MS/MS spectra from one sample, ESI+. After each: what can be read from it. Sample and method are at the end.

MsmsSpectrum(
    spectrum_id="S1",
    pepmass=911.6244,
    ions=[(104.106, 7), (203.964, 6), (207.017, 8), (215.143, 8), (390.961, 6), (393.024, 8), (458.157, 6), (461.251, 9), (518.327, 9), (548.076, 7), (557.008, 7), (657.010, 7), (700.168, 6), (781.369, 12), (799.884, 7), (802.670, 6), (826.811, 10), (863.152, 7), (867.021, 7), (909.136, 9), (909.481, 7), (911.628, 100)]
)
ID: The ion is C45H92NaO16+. This ion alone may not settle the call. Elutes at 370 s.

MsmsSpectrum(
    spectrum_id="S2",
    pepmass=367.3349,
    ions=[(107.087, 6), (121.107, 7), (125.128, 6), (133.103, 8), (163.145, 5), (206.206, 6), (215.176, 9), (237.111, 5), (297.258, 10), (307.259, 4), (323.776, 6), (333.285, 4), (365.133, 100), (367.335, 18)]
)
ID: Ion formula probably C27H43+. A better scan would help confirm this. Much of the strong signal is not assigned to this ion. Elutes at 372 s.

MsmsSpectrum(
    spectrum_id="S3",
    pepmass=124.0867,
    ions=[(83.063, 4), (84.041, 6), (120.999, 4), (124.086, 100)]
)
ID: Ion formula probably C6H10N3+. Elutes at 373 s.

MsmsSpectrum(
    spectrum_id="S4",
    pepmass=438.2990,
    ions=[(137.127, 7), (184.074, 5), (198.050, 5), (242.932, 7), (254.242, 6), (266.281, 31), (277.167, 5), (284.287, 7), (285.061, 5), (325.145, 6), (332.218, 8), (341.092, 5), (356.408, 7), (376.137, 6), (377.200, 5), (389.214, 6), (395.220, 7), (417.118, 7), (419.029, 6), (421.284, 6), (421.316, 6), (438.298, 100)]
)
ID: Ion formula probably C21H45NO6P+. Elutes at 375 s.

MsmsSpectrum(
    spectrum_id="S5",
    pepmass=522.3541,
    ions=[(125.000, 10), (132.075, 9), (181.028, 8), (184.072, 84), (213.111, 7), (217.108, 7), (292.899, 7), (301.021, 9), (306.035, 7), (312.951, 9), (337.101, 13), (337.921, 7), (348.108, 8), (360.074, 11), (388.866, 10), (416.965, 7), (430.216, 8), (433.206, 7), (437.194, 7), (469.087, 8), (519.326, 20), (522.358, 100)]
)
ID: Ion formula probably C26H53NO7P+. Likely class: Glycerophospholipids. Confidence 0.70. Elutes at 379 s.
Fragment ions: 125.000 = C2H6O4P+; 184.072 = C5H15NO4P+; 213.111 = C11H17O4+; 522.358 = C26H53NO7P+ (precursor)

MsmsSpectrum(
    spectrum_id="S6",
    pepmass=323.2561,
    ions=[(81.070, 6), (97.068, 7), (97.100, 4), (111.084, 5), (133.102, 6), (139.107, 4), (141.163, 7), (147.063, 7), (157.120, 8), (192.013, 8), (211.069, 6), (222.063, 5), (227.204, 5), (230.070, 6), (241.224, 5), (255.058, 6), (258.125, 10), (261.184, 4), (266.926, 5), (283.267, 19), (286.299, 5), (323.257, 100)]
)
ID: Ion formula probably C20H35O3+. A better scan would help confirm this. Elutes at 380 s.

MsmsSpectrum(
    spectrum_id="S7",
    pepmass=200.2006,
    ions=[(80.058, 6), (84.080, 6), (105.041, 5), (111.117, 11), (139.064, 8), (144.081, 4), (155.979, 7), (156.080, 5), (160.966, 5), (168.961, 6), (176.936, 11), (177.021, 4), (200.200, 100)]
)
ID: Ion C12H26NO+, likely [M+H]+ of C12H25NO; structure open. Elutes at 383 s.

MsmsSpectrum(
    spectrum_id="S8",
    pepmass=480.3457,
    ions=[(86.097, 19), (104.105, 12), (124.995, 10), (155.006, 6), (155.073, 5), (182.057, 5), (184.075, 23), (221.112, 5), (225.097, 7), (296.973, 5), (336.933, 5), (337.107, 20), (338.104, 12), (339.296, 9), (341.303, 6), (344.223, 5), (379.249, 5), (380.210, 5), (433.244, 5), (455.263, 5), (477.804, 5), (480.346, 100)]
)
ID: The ion is C24H51NO6P+. Elutes at 388 s.

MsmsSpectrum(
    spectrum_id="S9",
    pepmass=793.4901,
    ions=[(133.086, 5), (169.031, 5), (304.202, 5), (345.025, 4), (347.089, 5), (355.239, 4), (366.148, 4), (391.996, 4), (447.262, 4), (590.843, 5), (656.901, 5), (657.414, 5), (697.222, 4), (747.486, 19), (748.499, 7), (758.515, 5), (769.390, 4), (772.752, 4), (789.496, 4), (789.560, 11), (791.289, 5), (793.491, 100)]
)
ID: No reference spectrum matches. Formula: undetermined. Mass differences fit CH2O2 to 747.486. Elutes at 391 s.

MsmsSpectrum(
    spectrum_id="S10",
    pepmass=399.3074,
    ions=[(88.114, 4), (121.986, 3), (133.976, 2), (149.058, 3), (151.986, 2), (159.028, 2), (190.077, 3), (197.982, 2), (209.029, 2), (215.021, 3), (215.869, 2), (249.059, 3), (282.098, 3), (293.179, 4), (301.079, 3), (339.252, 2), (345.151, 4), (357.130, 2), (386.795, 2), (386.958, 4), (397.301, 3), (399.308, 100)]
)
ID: Ion formula probably C21H44NaO5+. This ion alone may not settle the call. Elutes at 393 s.

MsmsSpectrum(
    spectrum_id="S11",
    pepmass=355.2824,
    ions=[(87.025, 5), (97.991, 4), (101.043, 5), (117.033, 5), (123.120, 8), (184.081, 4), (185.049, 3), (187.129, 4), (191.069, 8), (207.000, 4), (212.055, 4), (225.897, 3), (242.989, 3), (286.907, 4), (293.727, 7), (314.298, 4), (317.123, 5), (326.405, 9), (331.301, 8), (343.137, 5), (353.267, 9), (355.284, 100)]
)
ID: Ion formula probably C21H39O4+. A better scan would help confirm this. Elutes at 393 s.

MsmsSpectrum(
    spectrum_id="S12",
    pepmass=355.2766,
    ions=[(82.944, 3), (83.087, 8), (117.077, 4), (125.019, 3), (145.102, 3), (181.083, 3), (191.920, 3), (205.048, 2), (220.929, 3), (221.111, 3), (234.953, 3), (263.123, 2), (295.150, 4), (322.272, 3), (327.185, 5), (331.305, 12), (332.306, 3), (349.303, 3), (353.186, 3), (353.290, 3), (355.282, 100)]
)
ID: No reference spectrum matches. Formula: undetermined. Fragments with one fitting formula: 145.102 C11H13+, 83.087 C6H11+. Elutes at 395 s.

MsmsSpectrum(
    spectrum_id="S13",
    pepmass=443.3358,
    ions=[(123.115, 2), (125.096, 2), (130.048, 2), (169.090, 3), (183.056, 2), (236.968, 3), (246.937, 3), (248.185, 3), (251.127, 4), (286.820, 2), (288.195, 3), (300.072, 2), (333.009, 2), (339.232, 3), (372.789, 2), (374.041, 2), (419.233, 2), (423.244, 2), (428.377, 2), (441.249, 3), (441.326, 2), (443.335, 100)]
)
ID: Ion formula probably C23H48NaO6+. This ion alone may not settle the call. Elutes at 395 s.

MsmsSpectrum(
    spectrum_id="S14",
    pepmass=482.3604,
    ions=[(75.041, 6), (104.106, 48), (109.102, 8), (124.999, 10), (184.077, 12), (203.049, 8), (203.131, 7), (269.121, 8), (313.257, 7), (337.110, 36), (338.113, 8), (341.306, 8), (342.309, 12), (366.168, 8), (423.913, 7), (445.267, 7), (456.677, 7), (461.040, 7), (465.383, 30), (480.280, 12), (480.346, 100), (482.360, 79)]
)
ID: The ion is C24H53NO6P+. A better scan would help confirm this. Elutes at 397 s.

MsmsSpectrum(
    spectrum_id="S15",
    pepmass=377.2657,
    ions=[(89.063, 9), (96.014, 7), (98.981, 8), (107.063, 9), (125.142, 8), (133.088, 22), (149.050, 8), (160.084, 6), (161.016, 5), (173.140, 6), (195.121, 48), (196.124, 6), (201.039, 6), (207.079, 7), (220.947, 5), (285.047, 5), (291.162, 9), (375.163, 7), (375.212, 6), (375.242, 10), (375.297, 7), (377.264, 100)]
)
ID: Ion formula probably C21H38NaO4+. A better scan would help confirm this. Elutes at 404 s.

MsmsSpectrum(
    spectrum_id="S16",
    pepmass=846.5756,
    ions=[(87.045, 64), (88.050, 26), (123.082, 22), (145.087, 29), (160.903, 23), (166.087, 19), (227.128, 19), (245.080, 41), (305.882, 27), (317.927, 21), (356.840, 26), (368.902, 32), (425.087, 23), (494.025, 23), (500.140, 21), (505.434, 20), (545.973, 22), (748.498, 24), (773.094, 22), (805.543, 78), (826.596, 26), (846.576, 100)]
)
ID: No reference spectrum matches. Formula: undetermined. Fragments with one fitting formula: 123.082 C8H11O+, 87.045 C4H7O2+. Elutes at 405 s.

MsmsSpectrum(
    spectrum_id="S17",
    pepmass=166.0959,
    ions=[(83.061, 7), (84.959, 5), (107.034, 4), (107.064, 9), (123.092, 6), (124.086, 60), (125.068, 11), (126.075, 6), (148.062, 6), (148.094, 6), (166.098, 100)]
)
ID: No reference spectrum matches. Formula: undetermined. Mass differences fit C2H2O to 124.086. Fragments with one fitting formula: 123.092 C7H11N2+, 83.061 C4H7N2+. Elutes at 409 s.

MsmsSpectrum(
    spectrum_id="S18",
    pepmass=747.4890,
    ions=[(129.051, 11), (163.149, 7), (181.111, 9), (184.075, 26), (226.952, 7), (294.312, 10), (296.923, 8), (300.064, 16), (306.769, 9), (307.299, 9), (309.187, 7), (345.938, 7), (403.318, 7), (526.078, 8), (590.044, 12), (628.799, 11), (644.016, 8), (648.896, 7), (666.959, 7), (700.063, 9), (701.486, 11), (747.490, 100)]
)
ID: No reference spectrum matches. Formula: undetermined. Mass differences fit CH2O2 to 701.486. Fragments with one fitting formula: 163.149 C12H19+. Elutes at 413 s.

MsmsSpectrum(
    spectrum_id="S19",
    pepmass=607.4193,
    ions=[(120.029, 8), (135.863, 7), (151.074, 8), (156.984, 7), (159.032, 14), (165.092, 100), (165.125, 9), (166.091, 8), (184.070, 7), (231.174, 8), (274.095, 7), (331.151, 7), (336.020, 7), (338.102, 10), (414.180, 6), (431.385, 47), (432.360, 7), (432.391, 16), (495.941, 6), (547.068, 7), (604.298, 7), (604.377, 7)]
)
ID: Ion formula probably C35H59O8+. Confidence 0.84. Elutes at 413 s.
Fragment ions: 151.074 = C9H11O2+; 165.092 = C10H13O2+; 231.174 = C16H23O+; 431.385 = C29H51O2+

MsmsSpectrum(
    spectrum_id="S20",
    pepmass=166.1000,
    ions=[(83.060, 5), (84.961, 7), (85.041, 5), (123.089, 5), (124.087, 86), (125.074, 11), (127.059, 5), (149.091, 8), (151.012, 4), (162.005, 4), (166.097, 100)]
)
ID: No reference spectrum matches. Formula: undetermined. Fragments with one fitting formula: 85.041 C3H5N2O+. Elutes at 414 s.

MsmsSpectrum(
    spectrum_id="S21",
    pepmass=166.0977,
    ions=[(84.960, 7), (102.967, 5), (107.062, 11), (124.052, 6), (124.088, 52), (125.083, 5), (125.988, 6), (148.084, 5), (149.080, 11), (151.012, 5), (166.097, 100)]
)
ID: Ion C8H12N3O+, likely [M+H]+ of C8H11N3O; structure open. Confidence 0.75. Elutes at 420 s.
Fragment ions: 124.088 = C6H10N3+ (loss of C2H2O); 166.097 = C8H12N3O+ (precursor)

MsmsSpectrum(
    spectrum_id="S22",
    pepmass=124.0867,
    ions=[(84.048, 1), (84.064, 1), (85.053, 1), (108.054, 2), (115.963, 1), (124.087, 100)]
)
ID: Ion C6H10N3+, likely [M+H]+ of C6H9N3; structure open. Elutes at 421 s.

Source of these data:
Organism or sample type: Homo sapiens
Acquired on: impact
Run details: clinical group: healthy; material: feces; extract: ethanol-water (9:1); time: day 18; method: C18 reverse phase, ESI positive, Maxis Impact HD
Data set: Malawi Legume Study
Tags: Stool, metabolomics
